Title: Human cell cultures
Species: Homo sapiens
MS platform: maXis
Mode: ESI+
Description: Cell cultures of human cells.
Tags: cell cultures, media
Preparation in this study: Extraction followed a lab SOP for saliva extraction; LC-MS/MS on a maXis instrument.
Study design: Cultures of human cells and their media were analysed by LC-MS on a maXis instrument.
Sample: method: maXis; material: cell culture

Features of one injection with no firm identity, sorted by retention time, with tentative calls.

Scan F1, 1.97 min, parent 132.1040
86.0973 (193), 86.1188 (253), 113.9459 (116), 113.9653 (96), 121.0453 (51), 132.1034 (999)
Precursor loses CH2O2 to 86.0973. Ion formula probably C6H14NO2+.

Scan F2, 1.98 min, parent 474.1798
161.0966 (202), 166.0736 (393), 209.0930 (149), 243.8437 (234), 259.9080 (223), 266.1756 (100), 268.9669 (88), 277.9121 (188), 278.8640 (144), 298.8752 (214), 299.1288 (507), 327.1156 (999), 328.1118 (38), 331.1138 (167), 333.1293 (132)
Assigned ions: 209.0930 C10H13N2O3+, 166.0736 C6H8N5O+, 161.0966 C11H13O+. [M+H]+ of C20H23N7O7; a weak lead is Folinic acid, Nc1nc(=O)c2c([nH]1)NCC(CNc1ccc(C(=O)NC(CCC(=O)O)C(=O)O)cc1)N2C=O or something close to it. Confidence 0.60.
Possible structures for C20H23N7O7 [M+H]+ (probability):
  Folinic acid, Nc1nc(=O)c2c([nH]1)NCC(CNc1ccc(C(=O)NC(CCC(=O)O)C(=O)O)cc1)N2C=O, p=39%
  10-Formyltetrahydrofolate, Nc1nc2c(c(=O)[nH]1)NC(CN(C=O)c1ccc(C(=O)NC(CCC(=O)O)C(=O)O)cc1)CN2, p=23%
  something else, p=38%

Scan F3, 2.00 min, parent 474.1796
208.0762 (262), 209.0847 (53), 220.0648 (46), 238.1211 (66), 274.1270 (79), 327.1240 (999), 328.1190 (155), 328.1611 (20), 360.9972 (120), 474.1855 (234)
Precursor loses C6H10O4 to 328.1190. [M+H]+ of C20H23N7O7; best candidate, uncertain: Folinic acid, Nc1nc(=O)c2c([nH]1)NCC(CNc1ccc(C(=O)NC(CCC(=O)O)C(=O)O)cc1)N2C=O. Class: Carboxylic acids and derivatives. This scan alone may not settle the call. Confidence 0.63.
Possible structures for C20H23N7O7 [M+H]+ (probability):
  Folinic acid, Nc1nc(=O)c2c([nH]1)NCC(CNc1ccc(C(=O)NC(CCC(=O)O)C(=O)O)cc1)N2C=O, p=63%
  10-Formyltetrahydrofolate, Nc1nc2c(c(=O)[nH]1)NC(CN(C=O)c1ccc(C(=O)NC(CCC(=O)O)C(=O)O)cc1)CN2, p=5%
  CN1C(=O)c2nc(N)nc(=O)n2CC1CNc1ccc(C(=O)NC(CCC(=O)O)C(=O)O)cc1, p=4%
  Nc1nc(O)c2c(n1)NC(CNc1ccc(C(=O)NC(CCC(=O)O)C(=O)O)cc1)CN2C=O, p=4%
  something else, p=24%

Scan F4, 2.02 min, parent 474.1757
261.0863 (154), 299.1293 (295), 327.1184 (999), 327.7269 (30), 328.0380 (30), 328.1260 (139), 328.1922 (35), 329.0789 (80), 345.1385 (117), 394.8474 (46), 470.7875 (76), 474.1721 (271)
[M+H]+ of C20H23N7O7; best candidate, uncertain: Folinic acid, Nc1nc(=O)c2c([nH]1)NCC(CNc1ccc(C(=O)NC(CCC(=O)O)C(=O)O)cc1)N2C=O. Class: Carboxylic acids and derivatives. Confidence 0.53.
Possible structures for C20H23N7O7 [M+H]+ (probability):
  Folinic acid, Nc1nc(=O)c2c([nH]1)NCC(CNc1ccc(C(=O)NC(CCC(=O)O)C(=O)O)cc1)N2C=O, p=53%
  CN1C(=O)c2nc(N)nc(=O)n2CC1CNc1ccc(C(=O)NC(CCC(=O)O)C(=O)O)cc1, p=13%
  Nc1nc(O)c2c(n1)NC(CNc1ccc(C(=O)NC(CCC(=O)O)C(=O)O)cc1)CN2C=O, p=7%
  Nc1nc2c(c(=O)n1C=O)NC(CNc1ccc(C(=O)NC(CCC(=O)O)C(=O)O)cc1)CN2, p=4%
  10-Formyltetrahydrofolate, Nc1nc2c(c(=O)[nH]1)NC(CN(C=O)c1ccc(C(=O)NC(CCC(=O)O)C(=O)O)cc1)CN2, p=4%
  something else, p=19%

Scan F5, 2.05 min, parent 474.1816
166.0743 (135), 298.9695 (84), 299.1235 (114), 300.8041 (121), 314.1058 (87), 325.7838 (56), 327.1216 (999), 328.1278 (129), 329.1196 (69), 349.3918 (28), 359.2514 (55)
[M+H]+ of C20H23N7O7; best candidate, uncertain: Folinic acid, Nc1nc(=O)c2c([nH]1)NCC(CNc1ccc(C(=O)NC(CCC(=O)O)C(=O)O)cc1)N2C=O. Class: Carboxylic acids and derivatives. Confidence 0.53.
Possible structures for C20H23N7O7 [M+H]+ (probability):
  Folinic acid, Nc1nc(=O)c2c([nH]1)NCC(CNc1ccc(C(=O)NC(CCC(=O)O)C(=O)O)cc1)N2C=O, p=53%
  CN1C(=O)c2nc(N)nc(=O)n2CC1CNc1ccc(C(=O)NC(CCC(=O)O)C(=O)O)cc1, p=13%
  Nc1nc(O)c2c(n1)NC(CNc1ccc(C(=O)NC(CCC(=O)O)C(=O)O)cc1)CN2C=O, p=7%
  Nc1nc2c(c(=O)n1C=O)NC(CNc1ccc(C(=O)NC(CCC(=O)O)C(=O)O)cc1)CN2, p=4%
  10-Formyltetrahydrofolate, Nc1nc2c(c(=O)[nH]1)NC(CN(C=O)c1ccc(C(=O)NC(CCC(=O)O)C(=O)O)cc1)CN2, p=4%
  something else, p=19%

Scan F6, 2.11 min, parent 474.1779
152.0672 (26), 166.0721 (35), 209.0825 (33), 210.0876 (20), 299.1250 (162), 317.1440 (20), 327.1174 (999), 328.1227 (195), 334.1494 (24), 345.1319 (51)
[M+H]+ of C20H23N7O7; best candidate, uncertain: Folinic acid, Nc1nc(=O)c2c([nH]1)NCC(CNc1ccc(C(=O)NC(CCC(=O)O)C(=O)O)cc1)N2C=O. Class: Carboxylic acids and derivatives. Confidence 0.55.
Possible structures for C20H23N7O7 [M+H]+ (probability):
  Folinic acid, Nc1nc(=O)c2c([nH]1)NCC(CNc1ccc(C(=O)NC(CCC(=O)O)C(=O)O)cc1)N2C=O, p=55%
  CN1C(=O)c2nc(N)nc(=O)n2CC1CNc1ccc(C(=O)NC(CCC(=O)O)C(=O)O)cc1, p=13%
  Nc1nc(O)c2c(n1)NC(CNc1ccc(C(=O)NC(CCC(=O)O)C(=O)O)cc1)CN2C=O, p=7%
  Nc1nc2c(c(=O)n1C=O)NC(CNc1ccc(C(=O)NC(CCC(=O)O)C(=O)O)cc1)CN2, p=4%
  10-Formyltetrahydrofolate, Nc1nc2c(c(=O)[nH]1)NC(CN(C=O)c1ccc(C(=O)NC(CCC(=O)O)C(=O)O)cc1)CN2, p=4%
  something else, p=17%

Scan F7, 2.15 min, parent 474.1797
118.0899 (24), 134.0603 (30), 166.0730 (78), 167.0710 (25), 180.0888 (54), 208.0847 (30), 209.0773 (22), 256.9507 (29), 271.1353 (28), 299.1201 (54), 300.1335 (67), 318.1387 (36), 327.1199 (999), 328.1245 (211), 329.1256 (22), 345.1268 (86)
[M+H]+ of C20H23N7O7; best candidate, uncertain: Folinic acid, Nc1nc(=O)c2c([nH]1)NCC(CNc1ccc(C(=O)NC(CCC(=O)O)C(=O)O)cc1)N2C=O. Class: Carboxylic acids and derivatives. Confidence 0.54.
Possible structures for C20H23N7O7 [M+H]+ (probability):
  Folinic acid, Nc1nc(=O)c2c([nH]1)NCC(CNc1ccc(C(=O)NC(CCC(=O)O)C(=O)O)cc1)N2C=O, p=54%
  CN1C(=O)c2nc(N)nc(=O)n2CC1CNc1ccc(C(=O)NC(CCC(=O)O)C(=O)O)cc1, p=13%
  Nc1nc(O)c2c(n1)NC(CNc1ccc(C(=O)NC(CCC(=O)O)C(=O)O)cc1)CN2C=O, p=7%
  Nc1nc2c(c(=O)n1C=O)NC(CNc1ccc(C(=O)NC(CCC(=O)O)C(=O)O)cc1)CN2, p=4%
  10-Formyltetrahydrofolate, Nc1nc2c(c(=O)[nH]1)NC(CN(C=O)c1ccc(C(=O)NC(CCC(=O)O)C(=O)O)cc1)CN2, p=4%
  something else, p=18%

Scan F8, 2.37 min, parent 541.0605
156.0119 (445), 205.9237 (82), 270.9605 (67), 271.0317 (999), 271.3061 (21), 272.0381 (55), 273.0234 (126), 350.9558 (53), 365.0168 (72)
Possibly a dimer of the ion at 271.0317. Ranked ion formulas (unconfirmed): C16H23NaO17P+, score 0.10.
